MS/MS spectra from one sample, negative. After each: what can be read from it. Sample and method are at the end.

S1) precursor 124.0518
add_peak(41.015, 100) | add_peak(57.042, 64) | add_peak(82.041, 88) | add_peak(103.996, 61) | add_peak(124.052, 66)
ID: Ion C5H6N3O-, likely [M-H]- of C5H7N3O; structure open. (p = 0.88). Eluted at 1152 s. CE 77.
Possible structures for C5H7N3O [M-H]- (probability): N-(1H-pyrazol-3-yl)acetamide, CC(=O)Nc1cc[nH]n1, p=0.06; 4-amino-2-methyl-1H-pyrimidin-6-one, Cc1nc(N)cc(=O)[nH]1, p=0.03; 1-(triazol-1-yl)propan-2-one, CC(=O)Cn1ccnn1, p=0.03; not listed, p=0.88

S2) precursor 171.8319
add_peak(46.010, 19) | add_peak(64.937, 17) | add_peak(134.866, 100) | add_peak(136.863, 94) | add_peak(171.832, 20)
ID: Reads as inorganic or metal-containing ion. (p = 0.65) The spectrum may be mixed. Eluted at 1152 s. CE 77.

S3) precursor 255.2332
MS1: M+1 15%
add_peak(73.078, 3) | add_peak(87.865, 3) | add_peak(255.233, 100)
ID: The ion is C16H31O2-. This scan alone may not settle the call. Eluted at 1153 s. CE 77.

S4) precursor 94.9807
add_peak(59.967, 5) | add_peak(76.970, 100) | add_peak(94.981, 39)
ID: The ion is CH3O3S-. This scan alone may not settle the call. (p = 0.96). Eluted at 1153 s. CE 77.
Possible structures for CH4O3S [M-H]- (probability): Methanesulfonic acid, CS(=O)(=O)O, p=0.22; C=S(=O)(O)O, p=0.05; not listed, p=0.73

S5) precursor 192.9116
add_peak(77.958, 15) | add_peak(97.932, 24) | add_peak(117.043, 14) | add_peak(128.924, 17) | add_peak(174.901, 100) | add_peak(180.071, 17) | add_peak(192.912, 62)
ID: Reads as inorganic or metal-containing ion. (p = 0.65). Eluted at 1150 s. CE 77.

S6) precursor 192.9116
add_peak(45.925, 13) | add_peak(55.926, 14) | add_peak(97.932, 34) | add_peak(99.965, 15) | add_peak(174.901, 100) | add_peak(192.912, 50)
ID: Reads as inorganic or metal-containing ion. (p = 0.65). Eluted at 1153 s. CE 77.

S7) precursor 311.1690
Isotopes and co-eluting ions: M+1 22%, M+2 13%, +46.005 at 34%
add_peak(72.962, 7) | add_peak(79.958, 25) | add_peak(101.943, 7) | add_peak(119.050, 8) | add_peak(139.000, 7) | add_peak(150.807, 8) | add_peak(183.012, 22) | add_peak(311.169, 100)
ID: [M-H]- of C17H28O3S; probably C11-LAS, CCCCCCC(CCCC)c1ccc(S(=O)(=O)O)cc1 or a near isomer. Likely class: Benzene and substituted derivatives. (p = 0.80). Eluted at 1152 s. CE 77.
Possible structures for C17H28O3S [M-H]- (probability): 4-undecan-3-ylbenzenesulfonic acid, CCCCCCCCC(CC)c1ccc(S(=O)(=O)O)cc1, p=0.10; C11-LAS, CCCCCCC(CCCC)c1ccc(S(=O)(=O)O)cc1, p=0.07; 4-undecan-6-ylbenzenesulfonic acid, CCCCCC(CCCCC)c1ccc(S(=O)(=O)O)cc1, p=0.05; 4-undecan-2-ylbenzenesulfonic acid, CCCCCCCCCC(C)c1ccc(S(=O)(=O)O)cc1, p=0.04; not listed, p=0.74

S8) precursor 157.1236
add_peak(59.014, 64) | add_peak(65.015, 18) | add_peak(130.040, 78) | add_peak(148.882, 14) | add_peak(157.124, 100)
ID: Ion C9H17O2-, likely [M-H]- of C9H18O2; structure open. The spectrum may be mixed. Eluted at 1153 s. CE 77.

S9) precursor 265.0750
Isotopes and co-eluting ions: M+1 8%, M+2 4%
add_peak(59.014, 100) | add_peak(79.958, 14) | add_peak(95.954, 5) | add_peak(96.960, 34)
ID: Best ion formula, uncertain: C10H17O6S-. This scan alone may not settle the call. (p = 0.87). Eluted at 1151 s. CE 77.

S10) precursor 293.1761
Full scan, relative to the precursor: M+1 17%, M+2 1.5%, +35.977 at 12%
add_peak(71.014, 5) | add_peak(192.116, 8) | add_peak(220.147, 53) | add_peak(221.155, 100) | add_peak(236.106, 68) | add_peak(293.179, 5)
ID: [M-H]- of C17H26O4; probably CC(C)(C)C1=CC(O)(CCC(=O)O)C=C(C(C)(C)C)C1=O or a near isomer. (p = 0.81). Eluted at 1153 s. CE 77.
Possible structures for C17H26O4 [M-H]- (probability): CC(C)(C)C1=CC(O)(CCC(=O)O)C=C(C(C)(C)C)C1=O, p=0.44; not listed, p=0.56

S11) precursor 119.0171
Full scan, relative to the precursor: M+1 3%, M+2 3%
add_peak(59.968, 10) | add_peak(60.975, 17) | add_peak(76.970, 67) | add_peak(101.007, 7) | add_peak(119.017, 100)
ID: Best ion formula, uncertain: C4H7O2S-. Likely class: Sulfonyls. (p = 0.51). Eluted at 1153 s. CE 77.

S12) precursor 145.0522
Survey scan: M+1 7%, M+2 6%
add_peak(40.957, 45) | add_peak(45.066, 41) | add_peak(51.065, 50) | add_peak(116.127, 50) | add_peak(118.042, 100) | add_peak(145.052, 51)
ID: Ion C7H5N4-, likely [M-H]- of C7H6N4; structure open. Some main peaks are unassigned, so the spectrum may be mixed. Eluted at 1152 s. CE 77.

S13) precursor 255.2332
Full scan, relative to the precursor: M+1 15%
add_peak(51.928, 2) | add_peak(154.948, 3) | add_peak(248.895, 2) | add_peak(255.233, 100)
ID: The ion is C16H31O2-. Eluted at 1150 s. CE 77.

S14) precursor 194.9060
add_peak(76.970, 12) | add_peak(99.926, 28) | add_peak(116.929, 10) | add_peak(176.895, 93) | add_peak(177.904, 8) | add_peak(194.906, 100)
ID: Reads as inorganic or metal-containing ion. (p = 0.80). Eluted at 1152 s. CE 77.

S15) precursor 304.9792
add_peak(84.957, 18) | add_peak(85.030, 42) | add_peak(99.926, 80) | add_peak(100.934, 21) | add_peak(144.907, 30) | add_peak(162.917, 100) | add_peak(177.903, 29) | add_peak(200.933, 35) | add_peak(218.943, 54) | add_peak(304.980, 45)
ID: Reads as inorganic or metal-containing ion. (p = 0.80). Eluted at 1151 s. CE 77.

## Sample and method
Acquired on: Thermo Orbitrap Exploris 240
Run type: pooled QC
Run details: material: Bacterial cells
Project: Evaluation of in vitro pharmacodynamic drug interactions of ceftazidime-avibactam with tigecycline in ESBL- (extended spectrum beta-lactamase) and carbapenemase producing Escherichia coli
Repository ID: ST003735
